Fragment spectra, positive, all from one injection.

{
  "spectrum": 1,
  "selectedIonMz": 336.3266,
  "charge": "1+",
  "ms2": [[55.055,23,"C4H7+"],[59.061,88],[67.055,47,"C5H7+"],[69.071,63,"C5H9+"],[81.071,91,"C6H9+"],[83.086,68,"C6H11+"],[95.086,100,"C7H11+"],[97.102,44,"C7H13+"],[109.102,63,"C8H13+"],[121.102,28,"C9H13+"],[135.117,22,"C10H15+"],[301.290,24,"C22H37+"],[319.300,100,"C22H39O+"],[336.327,79,"C22H42NO+ precursor"]]
}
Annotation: A weak lead: FA 22:2 amide, C22H41NO, [M+H]+. A better scan would help confirm this. Observed at 3.5 min.

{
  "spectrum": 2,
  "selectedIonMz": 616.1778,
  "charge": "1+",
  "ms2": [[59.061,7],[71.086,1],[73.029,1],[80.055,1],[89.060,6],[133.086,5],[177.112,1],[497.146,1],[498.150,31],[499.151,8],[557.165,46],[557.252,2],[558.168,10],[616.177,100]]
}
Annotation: Fragments with one fitting formula: 89.060 C4H9O2+, 59.061 C2H7N2+. Observed at 3.5 min.

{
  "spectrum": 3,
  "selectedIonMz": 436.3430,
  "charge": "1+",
  "ms2": [[57.071,7,"C4H9+"],[71.086,15,"C5H11+"],[113.133,3],[149.024,100,"C8H5O3+"],[150.027,4],[167.034,18,"C8H7O4+"],[279.159,4,"C16H23O4+"]]
}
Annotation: Likely formula C26H42O4 ([M+NH4]+, ion C26H46NO4+). Class: Benzene and substituted derivatives. Observed at 3.4 min.
Chance of each structure for C26H42O4 [M+NH4]+: Dinonyl phthalate, CCCCCCCCCOC(=O)c1ccccc1C(=O)OCCCCCCCCC, p=11% | Octyl decyl phthalate, CCCCCCCCCCOC(=O)c1ccccc1C(=O)OCCCCCCCC, p=5% | 1-O-heptyl 2-O-undecyl benzene-1,2-dicarboxylate, CCCCCCCCCCCOC(=O)c1ccccc1C(=O)OCCCCCCC, p=4% | bis(2-ethylheptyl) benzene-1,2-dicarboxylate, CCCCCC(CC)COC(=O)c1ccccc1C(=O)OCC(CC)CCCCC, p=3% | not listed, p=77%

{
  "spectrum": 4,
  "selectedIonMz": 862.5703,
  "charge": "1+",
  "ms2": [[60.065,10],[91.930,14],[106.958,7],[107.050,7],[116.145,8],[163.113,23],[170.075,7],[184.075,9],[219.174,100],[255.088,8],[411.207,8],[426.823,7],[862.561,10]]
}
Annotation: Fragments with one fitting formula: 163.113 C11H15O+, 116.145 C7H18N+. Observed at 3.5 min.

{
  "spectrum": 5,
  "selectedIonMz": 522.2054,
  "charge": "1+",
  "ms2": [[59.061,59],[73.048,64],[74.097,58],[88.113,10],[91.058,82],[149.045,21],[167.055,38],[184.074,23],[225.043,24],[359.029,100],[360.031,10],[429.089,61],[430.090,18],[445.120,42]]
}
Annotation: Reads as siloxane background ion. Observed at 3.6 min.

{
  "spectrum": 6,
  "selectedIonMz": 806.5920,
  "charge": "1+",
  "ms2": [[59.061,4],[86.097,19,"C5H12N+"],[125.000,11,"C2H6O4P+"],[184.074,100,"C5H15NO4P+"],[747.591,13,"C42H84O8P+"],[748.595,11],[756.550,8],[774.568,3],[788.584,8,"C43H83NO9P+"],[789.581,3]]
}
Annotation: A weak lead: PC 35:1;O2, C43H84NO10P, [M+H]+. Observed at 3.5 min.

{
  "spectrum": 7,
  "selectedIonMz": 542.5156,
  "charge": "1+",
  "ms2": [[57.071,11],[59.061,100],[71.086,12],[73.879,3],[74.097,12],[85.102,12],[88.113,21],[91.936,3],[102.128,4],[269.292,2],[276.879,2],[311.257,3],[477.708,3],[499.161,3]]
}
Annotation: Tentative composition C33H68NO4+. The call may need more than this one scan. Some main peaks are unassigned, so the spectrum may be mixed. Observed at 3.4 min.

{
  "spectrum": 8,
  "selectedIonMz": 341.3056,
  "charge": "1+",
  "ms2": [[57.034,5,"C3H5O+"],[57.071,35,"C4H9+"],[59.061,13],[69.071,7,"C5H9+"],[71.086,33,"C5H11+"],[81.071,13,"C6H9+"],[83.086,12,"C6H11+"],[85.102,15,"C6H13+"],[95.086,21,"C7H11+"],[97.102,6,"C7H13+"],[109.102,5,"C8H13+"],[299.315,5],[301.142,29],[341.306,100,"C21H41O3+ precursor"]]
}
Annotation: Probably MG 18:0, C21H42O4, as [M+H-H2O]+. A better scan would help confirm this. Observed at 3.5 min.

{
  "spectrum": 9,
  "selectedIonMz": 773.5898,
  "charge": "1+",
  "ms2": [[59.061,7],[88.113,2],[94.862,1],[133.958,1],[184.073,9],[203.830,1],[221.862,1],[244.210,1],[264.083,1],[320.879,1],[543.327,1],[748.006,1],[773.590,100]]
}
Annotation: Fragments with one fitting formula: 88.113 C5H14N+, 59.061 C2H7N2+. Observed at 3.5 min.

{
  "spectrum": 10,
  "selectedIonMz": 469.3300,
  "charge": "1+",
  "ms2": [[57.071,15,"C4H9+"],[59.061,31],[71.086,17,"C5H11+"],[74.097,3],[85.102,8,"C6H13+"],[88.113,6],[101.060,8,"C5H9O2+"],[111.044,14,"C6H7O2+"],[129.055,9,"C6H9O3+"],[147.066,6,"C6H11O4+"],[196.241,4],[205.173,4],[280.933,4],[469.329,100,"C28H46NaO4+ precursor"]]
}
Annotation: Tentative composition C28H46NaO4+. Another ion of the same compound would help confirm this. Observed at 3.6 min.

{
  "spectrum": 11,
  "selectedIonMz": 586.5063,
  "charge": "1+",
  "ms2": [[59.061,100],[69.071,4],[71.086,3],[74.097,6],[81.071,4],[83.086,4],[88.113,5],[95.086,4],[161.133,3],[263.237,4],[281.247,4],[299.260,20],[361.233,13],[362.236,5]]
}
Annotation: Fragments with one fitting formula: 88.113 C5H14N+, 74.097 C4H12N+, 59.061 C2H7N2+. Observed at 3.4 min.

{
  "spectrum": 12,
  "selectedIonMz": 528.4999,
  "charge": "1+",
  "ms2": [[57.071,77,"C4H9+"],[59.061,61],[71.086,100,"C5H11+"],[85.102,60,"C6H13+"],[88.113,15],[89.060,24],[101.060,40,"C5H9O2+"],[111.045,35,"C6H7O2+"],[129.055,45,"C6H9O3+"],[133.086,13],[147.065,31,"C6H11O4+"],[311.259,41],[329.269,15,"C19H37O4+"],[511.471,17]]
}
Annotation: Likely formula C32H62O4 ([M+NH4]+, ion C32H66NO4+). Observed at 3.6 min.
Chance of each structure for C32H62O4 [M+NH4]+: bis(11-methyldodecyl) hexanedioate, CC(C)CCCCCCCCCCOC(=O)CCCCC(=O)OCCCCCCCCCCC(C)C, p=16% | ditridecyl hexanedioate, CCCCCCCCCCCCCOC(=O)CCCCC(=O)OCCCCCCCCCCCCC, p=12% | not listed, p=72%

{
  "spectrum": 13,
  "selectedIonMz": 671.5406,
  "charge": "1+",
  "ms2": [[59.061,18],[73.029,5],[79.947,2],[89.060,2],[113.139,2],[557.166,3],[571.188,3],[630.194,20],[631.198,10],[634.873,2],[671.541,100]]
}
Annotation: Fragments with one fitting formula: 89.060 C4H9O2+, 73.029 C3H5O2+, 59.061 C2H7N2+. Observed at 3.5 min.

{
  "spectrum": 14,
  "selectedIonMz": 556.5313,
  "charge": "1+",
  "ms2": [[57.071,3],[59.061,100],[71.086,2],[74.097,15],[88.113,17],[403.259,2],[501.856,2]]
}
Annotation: Fragments with one fitting formula: 88.113 C5H14N+, 74.097 C4H12N+, 59.061 C2H7N2+. Observed at 3.4 min.

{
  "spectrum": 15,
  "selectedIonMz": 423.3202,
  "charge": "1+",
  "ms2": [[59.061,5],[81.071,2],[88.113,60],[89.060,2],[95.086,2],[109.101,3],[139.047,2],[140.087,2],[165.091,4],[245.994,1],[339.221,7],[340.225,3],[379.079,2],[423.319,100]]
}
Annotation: Candidate ion formulas, none certain: C24H43N2O4+ (63% of fragment height). Fragments with one fitting formula: 88.113 C5H14N+, 59.061 C2H7N2+. Observed at 3.4 min.

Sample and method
Species: Homo sapiens
Study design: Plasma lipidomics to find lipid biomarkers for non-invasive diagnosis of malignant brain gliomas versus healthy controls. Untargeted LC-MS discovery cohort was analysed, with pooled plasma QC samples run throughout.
Extract: chloroform/methanol (2:1)
Material: plasma
Dataset: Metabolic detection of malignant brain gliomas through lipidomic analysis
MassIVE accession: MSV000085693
